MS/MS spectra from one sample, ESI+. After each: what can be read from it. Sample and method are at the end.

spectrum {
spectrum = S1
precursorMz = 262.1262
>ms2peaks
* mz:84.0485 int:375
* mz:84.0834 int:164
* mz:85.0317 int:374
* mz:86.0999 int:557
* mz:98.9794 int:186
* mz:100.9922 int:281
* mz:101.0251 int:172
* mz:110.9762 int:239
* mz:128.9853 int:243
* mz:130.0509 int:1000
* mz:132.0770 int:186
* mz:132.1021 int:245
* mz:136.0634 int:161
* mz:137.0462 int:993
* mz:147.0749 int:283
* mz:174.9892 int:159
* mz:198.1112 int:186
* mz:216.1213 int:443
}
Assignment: Precursor loses CH2O2 to 216.1213, CH2O2 + H2O to 198.1112. Main product ions: 216.1213 C10H18NO4+, 132.1021 C6H14NO2+, 130.0509 C5H8NO3+. Tentative composition C11H20NO6+. Elutes at 0.4 min.

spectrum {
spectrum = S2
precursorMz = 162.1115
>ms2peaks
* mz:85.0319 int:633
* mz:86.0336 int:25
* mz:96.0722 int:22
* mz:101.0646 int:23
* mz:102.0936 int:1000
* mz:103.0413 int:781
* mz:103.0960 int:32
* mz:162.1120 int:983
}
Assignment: Tentative composition C7H16NO3+. This scan alone may not settle the call. Some main peaks are unassigned, so the spectrum may be mixed. Elutes at 0.3 min.

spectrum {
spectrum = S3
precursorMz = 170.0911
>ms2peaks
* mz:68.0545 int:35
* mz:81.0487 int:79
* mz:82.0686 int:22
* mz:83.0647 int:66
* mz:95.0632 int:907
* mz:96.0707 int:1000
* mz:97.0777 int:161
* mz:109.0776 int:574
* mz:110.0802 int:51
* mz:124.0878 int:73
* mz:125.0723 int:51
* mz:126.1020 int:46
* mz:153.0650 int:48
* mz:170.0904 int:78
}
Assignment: Ion formula C7H12N3O2+; adduct and structure open. May be an in-source fragment. Some main peaks are unassigned, so the spectrum may be mixed. Elutes at 0.2 min.

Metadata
Source given for the study: food metagenome
Mass spectrometer: maXis
Preparation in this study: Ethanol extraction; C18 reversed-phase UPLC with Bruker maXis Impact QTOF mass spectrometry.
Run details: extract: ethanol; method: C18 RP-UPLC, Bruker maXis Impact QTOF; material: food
Data set: ONR - Human Diet - QTOF
Accession: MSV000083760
